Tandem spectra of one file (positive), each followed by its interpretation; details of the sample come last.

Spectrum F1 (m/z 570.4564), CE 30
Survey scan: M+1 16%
57.0705 32 C4H9+
69.0705 11 C5H9+
71.0859 16 C5H11+
81.0703 20 C6H9+
83.0859 12 C6H11+
85.1016 11 C6H13+
89.0600 100 C4H9O2+
95.0860 19 C7H11+
109.1010 20 C8H13+
133.0858 76 C6H13O3+
177.1120 18 C8H17O4+
213.7477 12
213.7590 49
507.2059 10
Assignment: [M+NH4]+ of C29H60O9; a weak lead is CCCCCCCCCCCCCOCCOCCOCCOCCOCCOCCOCCOCCO or something close to it. Likely class: Organooxygen compounds. Estimated probability 0.52. It comes off at 20.4 min.
Candidates for C29H60O9 [M+NH4]+, with the chance of each: CCCCCCCCCCCCCOCCOCCOCCOCCOCCOCCOCCOCCO (32%) | CC(C)CCCCCCCCCCOCCOCCOCCOCCOCCOCCOCCOCCO (5%) | CCCCCCCCCCCC(C)OCCOCCOCCOCCOCCOCCOCCOCCO (4%) | none of these (59%)

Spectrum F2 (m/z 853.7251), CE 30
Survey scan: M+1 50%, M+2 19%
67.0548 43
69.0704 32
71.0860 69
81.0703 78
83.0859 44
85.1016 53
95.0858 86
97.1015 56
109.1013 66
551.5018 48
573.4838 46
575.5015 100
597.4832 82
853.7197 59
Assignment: Fragments with one fitting formula: 109.1013 C8H13+, 97.1015 C7H13+, 95.0858 C7H11+, 85.1016 C6H13+, 83.0859 C6H11+, 81.0703 C6H9+, 71.0860 C5H11+, 69.0704 C5H9+, 67.0548 C5H7+. No formula scored well. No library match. It comes off at 20.5 min.

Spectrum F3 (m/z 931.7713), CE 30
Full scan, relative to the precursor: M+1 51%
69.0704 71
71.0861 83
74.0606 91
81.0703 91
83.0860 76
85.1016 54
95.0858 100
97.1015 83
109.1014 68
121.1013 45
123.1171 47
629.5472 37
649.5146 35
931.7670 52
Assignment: Fragments with one fitting formula: 123.1171 C9H15+, 121.1013 C9H13+, 109.1014 C8H13+, 97.1015 C7H13+, 95.0858 C7H11+, 85.1016 C6H13+, 83.0860 C6H11+, 81.0703 C6H9+, 74.0606 C3H8NO+, 71.0861 C5H11+, 69.0704 C5H9+. No formula scored well. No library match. It comes off at 20.5 min.

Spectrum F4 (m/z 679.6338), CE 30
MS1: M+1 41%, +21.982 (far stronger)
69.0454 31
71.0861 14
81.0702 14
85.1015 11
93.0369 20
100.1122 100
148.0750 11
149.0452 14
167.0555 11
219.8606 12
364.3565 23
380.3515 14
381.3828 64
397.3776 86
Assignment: Ion formula C42H83N2O4+; adduct and structure open. It comes off at 20.5 min.

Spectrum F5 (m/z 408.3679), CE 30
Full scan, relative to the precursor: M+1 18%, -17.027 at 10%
62.0059 13
81.0188 25 CH5O4+
89.0600 100
94.0266 14
133.0857 63
137.8449 12
162.8285 16
195.1225 54 C8H19O5+
277.2421 13
344.9582 14
Assignment: [M+NH4]+ of C22H46O5; a weak lead is 2-[2-[2-(2-tetradecoxyethoxy)ethoxy]ethoxy]ethanol, CCCCCCCCCCCCCCOCCOCCOCCOCCO or something close to it. Likely class: Organooxygen compounds. A better scan would help confirm this. Estimated probability 0.59. It comes off at 20.5 min.
Candidates for C22H46O5 [M+NH4]+, with the chance of each: 2-[2-[2-(2-tetradecoxyethoxy)ethoxy]ethoxy]ethanol, CCCCCCCCCCCCCCOCCOCCOCCOCCO (59%) | none of these (41%)

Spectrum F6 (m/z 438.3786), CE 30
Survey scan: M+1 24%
89.0601 100
91.0547 15 C7H7+
133.0648 14 C9H9O+
133.0857 68
177.1118 11
198.9743 5
239.1482 27 C10H23O6+
260.7837 5
273.1859 5
279.3253 5
312.9737 5
385.9775 6
420.3078 5
420.4590 5
Assignment: C23H52NO6+; most likely C23H48O6 as [M+NH4]+. No structure assigned. Likely class: Organooxygen compounds. Estimated probability 0.86. It comes off at 20.6 min.
Candidates for C23H48O6 [M+NH4]+, with the chance of each: 2-[2-[2-[2-(2-tridecoxyethoxy)ethoxy]ethoxy]ethoxy]ethanol, CCCCCCCCCCCCCOCCOCCOCCOCCOCCO (13%) | CCCCCCCCCCCC(C)OCCOCCOCCOCCOCCO (in silico) (8%) | CCCCCCCC(CCCCC)OCCOCCOCCOCCOCCO (3%) | none of these (76%)

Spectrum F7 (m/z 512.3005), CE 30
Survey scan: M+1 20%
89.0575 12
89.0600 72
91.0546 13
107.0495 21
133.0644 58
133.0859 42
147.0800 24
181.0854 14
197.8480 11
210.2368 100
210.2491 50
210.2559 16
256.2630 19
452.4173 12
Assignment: Fragments with one fitting formula: 133.0859 C6H13O3+, 107.0495 C7H7O+, 91.0546 C7H7+, 89.0600 C4H9O2+. Possible markers: 133.0859 (polyethylene glycol unit), 89.0600 (polyethylene glycol unit). No formula scored well. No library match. It comes off at 20.6 min.

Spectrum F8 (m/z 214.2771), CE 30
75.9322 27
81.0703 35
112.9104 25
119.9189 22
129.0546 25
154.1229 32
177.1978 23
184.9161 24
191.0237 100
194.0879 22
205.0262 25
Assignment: No formula scored well. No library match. It comes off at 20.4 min.

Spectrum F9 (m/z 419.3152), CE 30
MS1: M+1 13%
50.9001 11
56.9801 11
57.0193 13
57.0705 44 C4H9+
68.0937 12
71.0860 100 C5H11+
83.0861 20 C6H11+
85.1016 52 C6H13+
97.1016 14 C7H13+
149.0232 79 C8H5O3+
161.8937 13
200.8076 14
221.7859 15
228.1041 13
Assignment: C26H43O4+; most likely C26H42O4 as [M+H]+. No structure assigned. Likely class: Benzene and substituted derivatives. Estimated probability 0.93. It comes off at 20.6 min.
Candidates for C26H42O4 [M+H]+, with the chance of each: Diisononyl phthalate, CC(C)CCCCCCOC(=O)c1ccccc1C(=O)OCCCCCCC(C)C (30%) | Bis(3,5,5-trimethylhexyl) phthalate, CC(CCOC(=O)c1ccccc1C(=O)OCCC(C)CC(C)(C)C)CC(C)(C)C (5%) | bis(2,4-dimethylheptyl) benzene-1,2-dicarboxylate, CCCC(C)CC(C)COC(=O)c1ccccc1C(=O)OCC(C)CC(C)CCC (3%) | none of these (62%)

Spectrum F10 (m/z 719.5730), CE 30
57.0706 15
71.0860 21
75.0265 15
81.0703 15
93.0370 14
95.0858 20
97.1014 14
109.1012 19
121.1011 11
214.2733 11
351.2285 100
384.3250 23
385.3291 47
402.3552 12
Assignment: Ion formula probably C49H76NaO2+. This ion alone may not settle the call. The spectrum may be mixed. It comes off at 20.5 min.

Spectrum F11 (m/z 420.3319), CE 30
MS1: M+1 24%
55.9132 6
55.9355 6
57.0705 21 C4H9+
76.0206 6
105.0700 9 C8H9+
149.0232 10
153.1364 7
171.1376 100 C10H19O2+
211.0354 57
211.0496 22
Assignment: Likely Triethylene glycol bis(2-ethylhexanoate), CCCCC(CC)C(=O)OCCOCCOCCOC(=O)C(CC)CCCC or a close isomer (C22H42O6, [M+NH4]+). Estimated probability 0.72. It comes off at 20.4 min.
Candidates for C22H42O6 [M+NH4]+, with the chance of each: Triethylene glycol bis(2-ethylhexanoate), CCCCC(CC)C(=O)OCCOCCOCCOC(=O)C(CC)CCCC (25%) | 2-[2-(2-octanoyloxyethoxy)ethoxy]ethyl octanoate, CCCCCCCC(=O)OCCOCCOCCOC(=O)CCCCCCC (3%) | CCCC(CCC)C(=O)OCCOCCOCCOC(=O)C(CCC)CCC (in silico) (3%) | none of these (69%)

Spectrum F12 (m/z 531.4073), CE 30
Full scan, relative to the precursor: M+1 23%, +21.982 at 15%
51.9323 4
57.0704 33 C4H9+
69.0453 5
69.0705 7 C5H9+
71.0860 25 C5H11+
73.0289 22 C3H5O2+
83.0860 9 C6H11+
85.1016 20 C6H13+
97.1016 11 C7H13+
105.0006 100 C3H5O2S+
123.0111 6 C3H7O3S+
262.3105 5
298.2096 5
424.2443 5
Assignment: Likely CCCCCCCCCCCCOC(=O)CCSCCC(=O)OCCCCCCC(O)CCCCC or a close isomer (C30H58O5S, [M+H]+). Likely class: Carboxylic acids and derivatives. Estimated probability 0.85. It comes off at 20.5 min.
Candidates for C30H58O5S [M+H]+, with the chance of each: Didodecyl 3,3'-sulphinylbispropionate, CCCCCCCCCCCCOC(=O)CC[S+]([O-])CCC(=O)OCCCCCCCCCCCC (30%) | CCCCCCCCCCCCOC(=O)CCSCCC(=O)OCCCCCCC(O)CCCCC (5%) | CCCCCCCCCCCCOC(=O)CCSCC(O)C(=O)OCCCCCCCCCCCC (4%) | CC(C)CCCCCCCCCOC(=O)CC[S+]([O-])CCC(=O)OCCCCCCCCCC(C)C (in silico) (3%) | CCCCCCCCCCCCOC(=O)CCSCCC(=O)OCCCCCCCCCCCCO (in silico) (3%) | none of these (55%)

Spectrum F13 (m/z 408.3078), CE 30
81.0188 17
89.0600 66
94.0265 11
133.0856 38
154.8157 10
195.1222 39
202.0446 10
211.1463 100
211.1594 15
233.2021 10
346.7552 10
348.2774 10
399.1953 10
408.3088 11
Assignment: Fragments with one fitting formula: 133.0856 C6H13O3+, 89.0600 C4H9O2+. Possible markers: 133.0856 (polyethylene glycol unit), 89.0600 (polyethylene glycol unit). No formula scored well. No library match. The spectrum may be mixed. It comes off at 20.5 min.

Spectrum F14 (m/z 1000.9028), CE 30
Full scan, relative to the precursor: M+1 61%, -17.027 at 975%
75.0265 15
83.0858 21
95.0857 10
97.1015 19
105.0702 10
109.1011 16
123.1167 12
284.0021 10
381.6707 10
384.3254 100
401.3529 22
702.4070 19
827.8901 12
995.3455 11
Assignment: Fragments with one fitting formula: 123.1167 C9H15+, 109.1011 C8H13+, 105.0702 C8H9+, 97.1015 C7H13+, 95.0857 C7H11+, 83.0858 C6H11+. No formula scored well. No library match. It comes off at 20.5 min.

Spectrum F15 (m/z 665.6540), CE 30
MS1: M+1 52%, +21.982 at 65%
100.1123 63 C6H14N+
105.0700 66 C8H9+
117.0699 39 C9H9+
122.0964 11 C8H12N+
131.0854 50 C10H11+
145.1010 17 C11H13+
159.1166 10 C12H15+
187.1479 10 C14H19+
355.2986 28
364.3565 18
366.3729 14 C24H48NO+
381.3831 70 C24H49N2O+
383.3986 66
384.3252 100
Assignment: C42H85N2O3+; most likely C42H84N2O3 as [M+H]+. No structure assigned. Estimated probability 0.78. It comes off at 20.5 min.
Candidates for C42H84N2O3 [M+H]+, with the chance of each: CCCCCCCCCCCCCCCCCC(=O)NCCCCCCNC(=O)CCCCCCCCCCC(O)CCCCCC (in silico) (11%) | none of these (89%)

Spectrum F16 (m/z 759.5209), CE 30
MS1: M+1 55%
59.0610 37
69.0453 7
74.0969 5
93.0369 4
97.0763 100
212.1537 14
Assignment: Fragments with one fitting formula: 97.0763 C5H9N2+, 69.0453 C3H5N2+. No formula scored well. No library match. It comes off at 20.4 min.

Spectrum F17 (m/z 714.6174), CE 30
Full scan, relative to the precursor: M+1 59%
69.0704 31 C5H9+
71.0861 37 C5H11+
83.0860 42 C6H11+
95.0858 42 C7H11+
97.1014 44 C7H13+
105.0701 39 C8H9+
109.1013 49 C8H13+
135.1166 48 C10H15+
147.1166 43 C11H15+
161.1323 36 C12H17+
369.3495 100
414.3723 44 C28H48NO+
415.3759 57
699.5082 28
Assignment: Ion formula probably C49H80NO2+. Estimated probability 0.74. It comes off at 20.5 min.

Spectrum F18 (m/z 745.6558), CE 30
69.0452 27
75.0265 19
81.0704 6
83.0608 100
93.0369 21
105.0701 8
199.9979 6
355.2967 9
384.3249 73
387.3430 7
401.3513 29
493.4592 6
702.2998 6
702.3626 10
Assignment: Fragments with one fitting formula: 105.0701 C8H9+, 83.0608 C4H7N2+, 81.0704 C6H9+, 69.0452 C3H5N2+. No formula scored well. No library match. The spectrum may be mixed. It comes off at 20.5 min.

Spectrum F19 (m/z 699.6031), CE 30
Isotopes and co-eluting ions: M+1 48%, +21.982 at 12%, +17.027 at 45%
95.0859 7 C7H11+
105.0701 87 C8H9+
117.0699 9 C9H9+
120.0808 7 C8H10N+
122.0964 49 C8H12N+
131.0855 22 C10H11+
214.0998 19 C14H14O2+•
355.2997 12 C25H39O+
358.3095 9
382.3102 6 C26H40NO+
384.3252 100
400.3206 62 C26H42NO2+
401.3527 15 C26H45N2O+
417.3475 29 C26H45N2O2+
Assignment: Ion formula probably C44H79N2O4+. Estimated probability 0.64. It comes off at 20.6 min.
Candidates for C44H78N2O4 [M+H]+, with the chance of each: CCCCCCC(O)CC=CCCCCCCCC(=O)NCc1cccc(CNC(=O)CCCCCCCCCCC(O)CCCCCC)c1 (in silico) (15%) | none of these (85%)

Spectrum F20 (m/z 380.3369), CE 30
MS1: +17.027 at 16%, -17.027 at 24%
63.9126 12
89.0600 100
133.0857 39
163.8092 14
195.1226 43 C8H19O5+
197.1341 13
321.7825 15
Assignment: Likely 3,6,9,12-Tetraoxatetracosan-1-ol, CCCCCCCCCCCCOCCOCCOCCOCCO or a close isomer (C20H42O5, [M+NH4]+). Likely class: Organooxygen compounds. Estimated probability 0.80. It comes off at 20.5 min.
Candidates for C20H42O5 [M+NH4]+, with the chance of each: 3,6,9,12-Tetraoxatetracosan-1-ol, CCCCCCCCCCCCOCCOCCOCCOCCO (33%) | 2-[2-[2-(2-dodecan-2-yloxyethoxy)ethoxy]ethoxy]ethanol, CCCCCCCCCCC(C)OCCOCCOCCOCCO (9%) | 2-[2-[2-(2-dodecan-3-yloxyethoxy)ethoxy]ethoxy]ethanol, CCCCCCCCCC(CC)OCCOCCOCCOCCO (6%) | none of these (52%)

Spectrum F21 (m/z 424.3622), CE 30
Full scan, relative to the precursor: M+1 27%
57.0705 17 C4H9+
89.0600 100
133.0858 56
191.9039 10
239.1483 15 C10H23O6+
Assignment: Likely Laureth-5, CCCCCCCCCCCCOCCOCCOCCOCCOCCO or a close isomer (C22H46O6, [M+NH4]+). Estimated probability 0.72. It comes off at 20.4 min.
Candidates for C22H46O6 [M+NH4]+, with the chance of each: Laureth-5, CCCCCCCCCCCCOCCOCCOCCOCCOCCO (28%) | none of these (72%)

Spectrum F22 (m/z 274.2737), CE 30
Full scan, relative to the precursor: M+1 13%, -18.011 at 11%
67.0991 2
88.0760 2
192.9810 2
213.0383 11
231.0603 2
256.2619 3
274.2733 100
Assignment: Ion formula probably C16H36NO2+. It comes off at 20.5 min.

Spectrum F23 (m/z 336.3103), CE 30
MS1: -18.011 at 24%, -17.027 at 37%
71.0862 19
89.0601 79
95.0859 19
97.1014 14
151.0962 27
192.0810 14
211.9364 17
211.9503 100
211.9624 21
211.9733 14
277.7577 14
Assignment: Ion formula probably C18H42NO4+. Much of the strong signal is not assigned to this ion. It comes off at 20.5 min.

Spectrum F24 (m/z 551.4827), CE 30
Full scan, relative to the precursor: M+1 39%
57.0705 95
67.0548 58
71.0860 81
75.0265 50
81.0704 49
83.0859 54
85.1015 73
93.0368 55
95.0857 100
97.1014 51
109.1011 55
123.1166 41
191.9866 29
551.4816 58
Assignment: Fragments with one fitting formula: 123.1166 C9H15+, 109.1011 C8H13+, 97.1014 C7H13+, 95.0857 C7H11+, 85.1015 C6H13+, 83.0859 C6H11+, 81.0704 C6H9+, 71.0860 C5H11+. No formula scored well. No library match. It comes off at 20.6 min.

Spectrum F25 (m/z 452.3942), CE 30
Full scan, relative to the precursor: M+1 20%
57.0706 9 C4H9+
83.0106 7
83.0860 8 C6H11+
84.0850 6
89.0600 100
133.0856 79
145.1219 13 C8H17O2+
155.0704 8 C8H11O3+
156.0515 7
163.1328 20 C8H19O3+
204.0819 7
239.1487 25 C10H23O6+
249.1507 7
436.2596 8
Assignment: [M+NH4]+ of C24H50O6; a weak lead is CCCCCCCCCCCCCCOCCOCCOCCOCCOCCO or something close to it. Likely class: Organooxygen compounds. Estimated probability 0.51. It comes off at 20.5 min.
Candidates for C24H50O6 [M+NH4]+, with the chance of each: CCCCCCCCCCCCCCOCCOCCOCCOCCOCCO (32%) | none of these (68%)

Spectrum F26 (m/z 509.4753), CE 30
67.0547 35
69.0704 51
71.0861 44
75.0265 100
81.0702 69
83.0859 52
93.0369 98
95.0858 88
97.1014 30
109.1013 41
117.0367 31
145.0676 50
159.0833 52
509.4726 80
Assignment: Fragments with one fitting formula: 109.1013 C8H13+, 97.1014 C7H13+, 95.0858 C7H11+, 83.0859 C6H11+, 81.0702 C6H9+, 71.0861 C5H11+, 69.0704 C5H9+, 67.0547 C5H7+. Candidate ion formulas, none certain: C33H65OS+ 0.12. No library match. It comes off at 20.5 min.

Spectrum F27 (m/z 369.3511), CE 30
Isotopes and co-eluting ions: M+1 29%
81.0702 29 C6H9+
83.0859 24 C6H11+
95.0858 50 C7H11+
109.1014 35 C8H13+
121.1009 24 C9H13+
123.1169 21 C9H15+
135.1166 44 C10H15+
147.1165 72 C11H15+
149.1322 33 C11H17+
161.1321 64 C12H17+
175.1475 27 C13H19+
212.9723 20
215.1790 22 C16H23+
369.3507 100 C27H45+ precursor
Assignment: [M+H-2H2O]+ of C27H48O2; a weak lead is 5-beta-cholestan-3-beta,6-beta-diol, CC(C)CCCC(C)C1CCC2C3CC(O)C4CC(O)CCC4(C)C3CCC12C or something close to it. Likely class: Steroids and steroid derivatives. Estimated probability 0.68. It comes off at 20.5 min.
Candidates, with the chance of each: Cholesterol, CC(C)CCCC(C)C1CCC2C3CC=C4CC(O)CCC4(C)C3CCC12C as [M+H-H2O]+ (30%) | 5-beta-cholestan-3-beta,6-beta-diol, CC(C)CCCC(C)C1CCC2C3CC(O)C4CC(O)CCC4(C)C3CCC12C as [M+H-2H2O]+ (5%) | none of these (65%)

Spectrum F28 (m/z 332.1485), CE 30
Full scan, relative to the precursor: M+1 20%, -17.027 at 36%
66.0700 5
91.0545 10 C7H7+
149.0594 100 C9H9O2+
154.0098 6
211.9869 7
211.9974 14
212.0118 29
214.2712 9
240.2684 5
247.1013 5
259.2176 6
277.7655 5
Assignment: Ion formula probably C18H22NO5+. Estimated probability 0.72. It comes off at 20.5 min.

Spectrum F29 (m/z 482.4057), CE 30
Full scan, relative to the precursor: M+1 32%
57.0706 7 C4H9+
71.0860 8 C5H11+
75.0266 7
89.0600 100
93.0371 7
95.0857 7 C7H11+
97.0763 8
133.0856 71
151.8227 6
159.9518 6
177.1118 19
223.9685 5
226.9655 6
464.4638 16
Assignment: [M+NH4]+ of C25H52O7; a weak lead is CCCCCCCCCCCCCOCCOCCOCCOCCOCCOCCO or something close to it. Likely class: Organooxygen compounds. Estimated probability 0.51. It comes off at 20.6 min.
Candidates for C25H52O7 [M+NH4]+, with the chance of each: CCCCCCCCCCCCCOCCOCCOCCOCCOCCOCCO (30%) | CC(C)CCCCCCCCCCOCCOCCOCCOCCOCCOCCO (4%) | none of these (66%)

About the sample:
Instrument: Thermo Q Exactive HF-X Orbitrap
Study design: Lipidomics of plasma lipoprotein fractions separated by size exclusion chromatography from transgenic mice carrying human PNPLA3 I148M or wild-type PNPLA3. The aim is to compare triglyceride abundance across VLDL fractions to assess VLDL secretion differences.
This injection: run type: pooled QC; method: reversed phase C30, polarity switching; chromatography: Reversed phase; Thermo Accucore C30 (150 x 2.1 mm, 2.6 µm); sec fraction: QC Pool; material: Blood (plasma)
Study: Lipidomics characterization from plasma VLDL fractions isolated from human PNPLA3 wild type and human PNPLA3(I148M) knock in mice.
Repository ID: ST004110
